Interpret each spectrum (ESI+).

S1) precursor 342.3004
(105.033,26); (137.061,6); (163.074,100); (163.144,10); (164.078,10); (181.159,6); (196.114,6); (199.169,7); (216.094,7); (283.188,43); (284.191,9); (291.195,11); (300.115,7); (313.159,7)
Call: Ion formula probably C20H40NO3+. tR 271 s.

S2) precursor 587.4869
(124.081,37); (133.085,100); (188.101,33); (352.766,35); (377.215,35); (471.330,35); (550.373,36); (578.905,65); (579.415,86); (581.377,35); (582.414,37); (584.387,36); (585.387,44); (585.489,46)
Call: Ion formula probably C34H67O7+. A better scan would help confirm this. tR 424 s.

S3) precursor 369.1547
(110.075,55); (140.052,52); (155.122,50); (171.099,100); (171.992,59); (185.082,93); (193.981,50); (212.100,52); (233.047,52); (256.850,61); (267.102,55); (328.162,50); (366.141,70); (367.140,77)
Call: Ion formula probably C18H25O8+. This ion alone may not settle the call. tR 130 s.

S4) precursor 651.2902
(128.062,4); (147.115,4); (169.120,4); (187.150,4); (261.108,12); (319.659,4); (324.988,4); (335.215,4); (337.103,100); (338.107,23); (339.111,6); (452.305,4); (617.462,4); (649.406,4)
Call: Ion formula probably C38H44NaO8+. This ion alone may not settle the call. tR 503 s.

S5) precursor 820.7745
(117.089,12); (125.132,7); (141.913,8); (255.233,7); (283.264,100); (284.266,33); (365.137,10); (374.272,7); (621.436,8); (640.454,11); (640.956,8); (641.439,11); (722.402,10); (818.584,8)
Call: Ion formula probably C52H102NO5+. tR 548 s.
Peak assignments: 117.089: C6H13O2+; 125.132: C9H17+; 255.233: C16H31O2+; 283.264: C18H35O2+

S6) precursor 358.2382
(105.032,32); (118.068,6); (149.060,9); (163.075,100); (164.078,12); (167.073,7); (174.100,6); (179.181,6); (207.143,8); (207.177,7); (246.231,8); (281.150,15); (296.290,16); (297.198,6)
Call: Ion formula probably C22H32NO3+. tR 341 s.
Candidates for C22H31NO3 [M+H]+, with the chance of each: oxybutynin, CCN(CC)CC#CCOC(=O)C(O)(c1ccccc1)C1CCCCC1 6%; CCCCCCCC=CC=CC(=O)NCCc1ccc2c(c1)OCCO2 4%; not listed 90%
Peak assignments: 105.032: C7H5O+; 149.060: C9H9O2+; 163.075: C10H11O2+; 281.150: C19H21O2+ loss of C3H11NO

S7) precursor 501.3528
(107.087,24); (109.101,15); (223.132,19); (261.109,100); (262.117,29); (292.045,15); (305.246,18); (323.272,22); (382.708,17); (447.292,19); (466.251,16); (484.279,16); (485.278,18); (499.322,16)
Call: Ion formula probably C31H49O5+. The call may need more than this one scan. tR 290 s.

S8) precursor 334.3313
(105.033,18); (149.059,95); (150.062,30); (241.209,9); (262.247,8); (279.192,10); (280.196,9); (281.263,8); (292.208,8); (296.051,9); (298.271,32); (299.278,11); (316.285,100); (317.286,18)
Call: Ion formula probably C19H44NO3+. This ion alone may not settle the call. tR 281 s.

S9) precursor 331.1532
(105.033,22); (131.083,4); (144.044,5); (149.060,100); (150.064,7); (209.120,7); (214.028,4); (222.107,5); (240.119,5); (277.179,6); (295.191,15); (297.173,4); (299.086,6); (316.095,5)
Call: Ion formula probably C19H23O5+. A better scan would help confirm this. tR 231 s.
Peak assignments: 105.033: C7H5O+; 149.060: C9H9O2+

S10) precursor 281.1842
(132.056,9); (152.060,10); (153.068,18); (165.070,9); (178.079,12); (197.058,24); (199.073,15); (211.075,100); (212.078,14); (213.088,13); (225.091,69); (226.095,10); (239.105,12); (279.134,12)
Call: Probably not a sample metabolite as such: calcium adduct ion, CaC9H29N4O3+. tR 268 s.

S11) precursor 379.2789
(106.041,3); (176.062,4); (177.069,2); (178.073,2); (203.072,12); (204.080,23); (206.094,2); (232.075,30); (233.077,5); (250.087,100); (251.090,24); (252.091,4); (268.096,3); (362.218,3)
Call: Ion formula probably C21H40NaO4+. This ion alone may not settle the call. Much of the strong signal is not assigned to this ion. tR 439 s.

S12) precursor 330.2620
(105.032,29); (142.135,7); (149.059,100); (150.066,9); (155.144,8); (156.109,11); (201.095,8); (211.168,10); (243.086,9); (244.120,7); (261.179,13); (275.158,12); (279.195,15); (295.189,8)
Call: Ion formula probably C18H36NO4+. A better scan would help confirm this. tR 222 s.
Peak assignments: 105.032: C7H5O+; 149.059: C9H9O2+; 155.144: C10H19O+; 211.168: C13H23O2+

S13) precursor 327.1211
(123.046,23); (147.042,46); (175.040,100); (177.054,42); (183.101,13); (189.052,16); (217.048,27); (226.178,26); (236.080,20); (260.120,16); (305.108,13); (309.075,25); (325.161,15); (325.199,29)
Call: Ion formula probably C19H19O5+. A better scan would help confirm this. tR 155 s.

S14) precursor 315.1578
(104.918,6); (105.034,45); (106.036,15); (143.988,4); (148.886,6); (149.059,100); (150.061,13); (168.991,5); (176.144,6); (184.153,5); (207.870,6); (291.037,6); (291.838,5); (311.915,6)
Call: Ion formula probably C19H23O4+. A better scan would help confirm this. tR 600 s.
Peak assignments: 105.034: C7H5O+; 149.059: C9H9O2+

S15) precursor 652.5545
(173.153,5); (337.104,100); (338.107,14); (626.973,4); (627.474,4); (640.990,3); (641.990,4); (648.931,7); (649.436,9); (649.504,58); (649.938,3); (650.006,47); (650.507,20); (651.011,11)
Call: Ion formula probably C39H74NO6+. This ion alone may not settle the call. tR 546 s.

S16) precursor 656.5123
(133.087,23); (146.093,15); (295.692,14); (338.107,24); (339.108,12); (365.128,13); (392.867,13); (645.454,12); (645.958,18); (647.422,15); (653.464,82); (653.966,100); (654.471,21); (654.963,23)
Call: Ion formula probably C36H72NaO8+. What was isolated is the M+1 isotope of that ion. tR 421 s.

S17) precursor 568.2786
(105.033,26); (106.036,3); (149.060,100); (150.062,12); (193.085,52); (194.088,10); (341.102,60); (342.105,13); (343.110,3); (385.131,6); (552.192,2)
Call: Ion formula probably C28H42NO11+. tR 360 s.
Peak assignments: 105.033: C7H5O+; 149.060: C9H9O2+; 193.085: C11H13O3+; 341.102: C12H21O11+

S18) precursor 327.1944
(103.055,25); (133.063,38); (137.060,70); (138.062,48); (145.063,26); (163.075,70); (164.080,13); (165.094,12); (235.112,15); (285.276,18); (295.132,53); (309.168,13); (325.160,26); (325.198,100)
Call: Ion formula probably C21H27O3+. This ion alone may not settle the call. Much of the strong signal is not assigned to this ion. tR 192 s.

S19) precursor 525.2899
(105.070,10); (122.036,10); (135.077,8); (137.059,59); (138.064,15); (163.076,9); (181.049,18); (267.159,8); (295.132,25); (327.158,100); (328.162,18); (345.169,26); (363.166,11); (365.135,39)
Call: Ion formula probably C24H45O12+. This ion alone may not settle the call. Much of the strong signal is not assigned to this ion. tR 176 s.

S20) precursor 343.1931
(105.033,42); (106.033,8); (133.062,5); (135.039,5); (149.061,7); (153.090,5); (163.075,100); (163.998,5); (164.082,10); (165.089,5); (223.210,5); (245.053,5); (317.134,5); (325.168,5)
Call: Ion formula probably C21H27O4+. A better scan would help confirm this. tR 330 s.
Peak assignments: 105.033: C7H5O+; 149.061: C9H9O2+; 153.090: C9H13O2+; 163.075: C10H11O2+; 165.089: C10H13O2+

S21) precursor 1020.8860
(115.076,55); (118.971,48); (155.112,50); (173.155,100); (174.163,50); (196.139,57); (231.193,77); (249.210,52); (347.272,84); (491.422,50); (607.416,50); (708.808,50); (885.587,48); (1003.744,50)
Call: Ion formula probably C66H118NO6+. A better scan would help confirm this. tR 493 s.

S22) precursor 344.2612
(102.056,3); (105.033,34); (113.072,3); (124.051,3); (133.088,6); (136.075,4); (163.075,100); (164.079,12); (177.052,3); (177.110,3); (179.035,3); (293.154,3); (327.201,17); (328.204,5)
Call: Ion formula probably C22H34NO2+. A better scan would help confirm this. tR 139 s.
Peak assignments: 105.033: C7H5O+; 163.075: C10H11O2+

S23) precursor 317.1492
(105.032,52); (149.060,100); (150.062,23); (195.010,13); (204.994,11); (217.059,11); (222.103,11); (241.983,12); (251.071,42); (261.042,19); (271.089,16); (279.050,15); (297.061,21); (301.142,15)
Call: Ion formula probably C17H21N2O4+. tR 378 s.

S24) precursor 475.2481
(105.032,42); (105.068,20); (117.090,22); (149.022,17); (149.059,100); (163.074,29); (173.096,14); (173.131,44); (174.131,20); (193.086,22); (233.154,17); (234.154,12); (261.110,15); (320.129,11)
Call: Ion formula probably C30H35O5+. tR 304 s.
Candidates for C30H34O5 [M+H]+, with the chance of each: CCc1ccc(OC(CC)CCOc2ccc(CCC(=O)O)c(C)c2)c(C(=O)c2ccccc2)c1 37%; CCc1ccc(OCCCC(C)Oc2ccc(CCC(=O)O)c(C)c2)c(C(=O)c2ccccc2)c1 4%; not listed 59%
Peak assignments: 105.032: C7H5O+; 105.068: C8H9+; 117.090: C6H13O2+; 149.022: C8H5O3+; 149.059: C9H9O2+; 163.074: C10H11O2+; 173.096: C12H13O+; 173.131: C13H17+; 193.086: C11H13O3+; 233.154: C15H21O2+; 261.110: C15H17O4+

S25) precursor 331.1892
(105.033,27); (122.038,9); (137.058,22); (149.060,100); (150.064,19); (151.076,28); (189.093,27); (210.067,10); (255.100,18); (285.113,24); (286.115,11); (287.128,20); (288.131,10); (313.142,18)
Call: Ion formula probably C20H27O4+. A better scan would help confirm this. tR 200 s.
Peak assignments: 105.033: C7H5O+; 137.058: C8H9O2+; 149.060: C9H9O2+; 151.076: C9H11O2+; 287.128: C17H19O4+ loss of C3H8

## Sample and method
Organism or sample type: Homo sapiens
Mass spectrometer: maXis
Material: skin swab
Dataset: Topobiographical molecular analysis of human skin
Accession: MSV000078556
